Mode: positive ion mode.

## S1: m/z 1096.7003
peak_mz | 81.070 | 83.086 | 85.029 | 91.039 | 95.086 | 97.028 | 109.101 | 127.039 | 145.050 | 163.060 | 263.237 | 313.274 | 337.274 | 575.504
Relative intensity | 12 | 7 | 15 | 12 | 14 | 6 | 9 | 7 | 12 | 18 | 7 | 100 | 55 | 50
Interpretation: Low-mass fragments fit 109.101 C8H13+, 95.086 C7H11+, 91.039 C3H7O3+, 85.029 C4H5O2+, 83.086 C6H11+, 81.070 C6H9+. Eluted at 579 s.

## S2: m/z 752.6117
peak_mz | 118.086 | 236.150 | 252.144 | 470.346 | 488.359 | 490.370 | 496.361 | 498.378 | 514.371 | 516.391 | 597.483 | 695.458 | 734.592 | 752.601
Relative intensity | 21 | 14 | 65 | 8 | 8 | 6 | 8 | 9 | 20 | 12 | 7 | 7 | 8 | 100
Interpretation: Low-mass fragments fit 118.086 C5H12NO2+. Eluted at 582 s.

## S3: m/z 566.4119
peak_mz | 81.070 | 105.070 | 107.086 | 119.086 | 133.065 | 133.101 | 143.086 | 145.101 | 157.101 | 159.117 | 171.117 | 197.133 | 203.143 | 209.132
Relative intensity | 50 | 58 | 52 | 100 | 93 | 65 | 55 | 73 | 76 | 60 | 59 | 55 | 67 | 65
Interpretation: Low-mass fragments fit 171.117 C13H15+, 159.117 C12H15+, 157.101 C12H13+, 145.101 C11H13+, 143.086 C11H11+, 133.101 C10H13+, 119.086 C9H11+, 107.086 C8H11+, 105.070 C8H9+, 81.070 C6H9+. Eluted at 584 s.

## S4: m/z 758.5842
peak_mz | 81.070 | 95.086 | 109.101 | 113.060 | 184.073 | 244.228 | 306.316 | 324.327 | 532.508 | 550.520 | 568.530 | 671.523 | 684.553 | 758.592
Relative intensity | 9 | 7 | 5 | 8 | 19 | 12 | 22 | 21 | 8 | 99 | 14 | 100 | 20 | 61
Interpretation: Candidate ion formulas, none certain: C46H81NO5P+ 0.28. Low-mass fragments fit 109.101 C8H13+, 95.086 C7H11+, 81.070 C6H9+. Eluted at 585 s.

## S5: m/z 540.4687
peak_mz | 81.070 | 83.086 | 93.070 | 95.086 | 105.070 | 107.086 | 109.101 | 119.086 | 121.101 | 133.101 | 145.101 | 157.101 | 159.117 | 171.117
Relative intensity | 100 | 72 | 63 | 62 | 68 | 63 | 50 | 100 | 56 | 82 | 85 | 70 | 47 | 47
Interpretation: Low-mass fragments fit 171.117 C13H15+, 159.117 C12H15+, 157.101 C12H13+, 145.101 C11H13+, 133.101 C10H13+, 121.101 C9H13+, 119.086 C9H11+, 109.101 C8H13+, 107.086 C8H11+, 105.070 C8H9+, 95.086 C7H11+, 93.070 C7H9+, 83.086 C6H11+, 81.070 C6H9+. Eluted at 588 s.

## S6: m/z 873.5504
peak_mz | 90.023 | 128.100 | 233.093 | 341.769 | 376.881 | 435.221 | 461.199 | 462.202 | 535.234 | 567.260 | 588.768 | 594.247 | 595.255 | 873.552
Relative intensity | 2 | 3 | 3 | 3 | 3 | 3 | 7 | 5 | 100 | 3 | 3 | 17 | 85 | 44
ion | - | - | - | - | - | - | - | C26H28N3O5+ | C32H31N4O4+ | - | - | C34H34N4O6+• | C34H35N4O6+ | C54H73N4O6+ precursor
Interpretation: Ion C54H73N4O6+, likely [M+H]+ of C54H72N4O6; structure open. Class: Tetrapyrroles and derivatives. Eluted at 590 s.
Chance of each structure for C54H72N4O6 [M+H]+: CCC1=C(C)c2cc3[nH]c(cc4nc(c5c6[nH]c(cc1n2)c(C)c6C(=O)C5C(=O)OC)C(CCC(=O)OCC=C(C)CCCC(C)CCCC(C)CCCC(C)C)C4C)c(C)c3C=O: 0.30; C=CC1=C(C)C2=NC1=CC1=NC(=CC3=C(C)C4=C(O)C(O)(C(=O)OC)C(=C5NC(=C2)CC5CCC(=O)OCC=C(C)CCCC(C)CCCC(C)CCCC(C)C)C4=N3)C(CC)=C1C: 0.05; something else: 0.65

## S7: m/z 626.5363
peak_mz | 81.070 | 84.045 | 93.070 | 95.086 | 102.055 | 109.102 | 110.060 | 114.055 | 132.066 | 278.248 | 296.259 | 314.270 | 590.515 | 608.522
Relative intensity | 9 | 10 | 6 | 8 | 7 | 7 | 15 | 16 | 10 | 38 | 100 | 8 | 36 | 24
ion | C6H9+ | C4H6NO+ | C7H9+ | C7H11+ | C4H8NO2+ | C8H13+ | C6H8NO+ | C5H8NO2+ | C5H10NO3+ | C18H32NO+ | C18H34NO2+ | C18H36NO3+ | C37H68NO4+ loss of 2 H2O | C37H70NO5+ loss of H2O
Interpretation: A weak lead: Cer 37:2;O5, C37H71NO6, [M+H]+. Eluted at 593 s.

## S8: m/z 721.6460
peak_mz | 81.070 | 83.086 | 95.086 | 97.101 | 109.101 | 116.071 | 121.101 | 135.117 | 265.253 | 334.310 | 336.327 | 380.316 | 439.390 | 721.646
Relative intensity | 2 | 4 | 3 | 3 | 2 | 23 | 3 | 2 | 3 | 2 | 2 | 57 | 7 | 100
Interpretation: Candidate ion formulas, none certain: C44H85N2O5+ 0.15. Low-mass fragments fit 116.071 C5H10NO2+, 97.101 C7H13+, 83.086 C6H11+. Eluted at 596 s.

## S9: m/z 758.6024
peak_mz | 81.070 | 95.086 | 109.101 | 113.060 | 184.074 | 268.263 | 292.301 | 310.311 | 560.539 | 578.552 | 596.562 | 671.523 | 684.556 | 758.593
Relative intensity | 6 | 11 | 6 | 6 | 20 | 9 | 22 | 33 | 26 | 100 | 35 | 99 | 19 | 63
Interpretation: Low-mass fragments fit 109.101 C8H13+, 95.086 C7H11+, 81.070 C6H9+. Eluted at 603 s.

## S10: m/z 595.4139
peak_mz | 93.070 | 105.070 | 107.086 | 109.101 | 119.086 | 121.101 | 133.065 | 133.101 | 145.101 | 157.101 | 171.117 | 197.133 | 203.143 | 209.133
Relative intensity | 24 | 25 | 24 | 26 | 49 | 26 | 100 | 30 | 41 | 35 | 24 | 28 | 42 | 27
ion | C7H9+ | C8H9+ | C8H11+ | C8H13+ | C9H11+ | C9H13+ | C9H9O+ | C10H13+ | C11H13+ | C12H13+ | C13H15+ | C15H17+ | C14H19O+ | C16H17+
Interpretation: Best ion formula, uncertain: C41H55O3+. Eluted at 606 s.

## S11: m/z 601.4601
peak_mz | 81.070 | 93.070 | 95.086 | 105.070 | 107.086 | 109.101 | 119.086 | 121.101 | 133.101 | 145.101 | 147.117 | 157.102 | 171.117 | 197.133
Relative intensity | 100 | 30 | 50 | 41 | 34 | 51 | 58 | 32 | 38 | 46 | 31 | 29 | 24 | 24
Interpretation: Candidate ion formulas, none certain: C34H66O6P+ 0.43; C41H61O3+ 0.17. Low-mass fragments fit 171.117 C13H15+, 157.102 C12H13+, 147.117 C11H15+, 145.101 C11H13+, 133.101 C10H13+, 121.101 C9H13+, 119.086 C9H11+, 109.101 C8H13+, 107.086 C8H11+, 105.070 C8H9+, 95.086 C7H11+, 93.070 C7H9+, 81.070 C6H9+. Eluted at 608 s.

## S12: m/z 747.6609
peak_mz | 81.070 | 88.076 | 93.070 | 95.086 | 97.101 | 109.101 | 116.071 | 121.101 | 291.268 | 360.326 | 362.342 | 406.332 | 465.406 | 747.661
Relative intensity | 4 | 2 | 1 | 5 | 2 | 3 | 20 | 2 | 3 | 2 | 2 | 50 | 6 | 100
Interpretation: Candidate ion formulas, none certain: C46H87N2O5+ 0.13. Low-mass fragments fit 116.071 C5H10NO2+, 109.101 C8H13+, 95.086 C7H11+, 81.070 C6H9+. Eluted at 611 s.

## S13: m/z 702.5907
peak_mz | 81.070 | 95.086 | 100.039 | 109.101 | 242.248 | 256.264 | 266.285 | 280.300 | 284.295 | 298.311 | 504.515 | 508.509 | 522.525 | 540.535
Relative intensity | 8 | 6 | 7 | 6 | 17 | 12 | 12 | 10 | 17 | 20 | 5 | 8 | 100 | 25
ion | C6H9+ | C7H11+ | C4H6NO2+ | C8H13+ | C15H32NO+ | C16H34NO+ | C18H36N+ | C19H38N+ | C18H38NO+ | C19H40NO+ | C34H66NO+ | C33H66NO2+ | C34H68NO2+ | C34H70NO3+
Interpretation: A weak lead: HexCer 34:0;O2, C40H79NO8, [M+H]+. Eluted at 616 s.

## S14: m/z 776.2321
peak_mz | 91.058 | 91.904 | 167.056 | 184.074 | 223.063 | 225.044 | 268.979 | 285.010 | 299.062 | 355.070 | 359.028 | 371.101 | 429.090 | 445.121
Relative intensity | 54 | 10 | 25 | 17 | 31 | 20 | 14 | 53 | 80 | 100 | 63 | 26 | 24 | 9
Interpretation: Likely siloxane background ion. Eluted at 617 s.

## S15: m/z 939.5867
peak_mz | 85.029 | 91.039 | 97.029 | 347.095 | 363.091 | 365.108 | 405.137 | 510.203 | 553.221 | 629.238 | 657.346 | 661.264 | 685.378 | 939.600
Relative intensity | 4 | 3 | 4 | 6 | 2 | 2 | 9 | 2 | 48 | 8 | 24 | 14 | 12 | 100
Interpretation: Low-mass fragments fit 91.039 C3H7O3+, 85.029 C4H5O2+. Eluted at 618 s.

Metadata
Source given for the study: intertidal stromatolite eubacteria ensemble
MS platform: Q Exactive
Preparation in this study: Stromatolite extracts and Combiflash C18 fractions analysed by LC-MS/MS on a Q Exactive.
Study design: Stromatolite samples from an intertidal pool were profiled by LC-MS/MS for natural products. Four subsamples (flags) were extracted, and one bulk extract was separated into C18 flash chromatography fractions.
Material: stromatolite
Flag: 3
Setting: intertidal pool
Data set: South African Stromatolites 03/18 Scoenmakerskop
Accession: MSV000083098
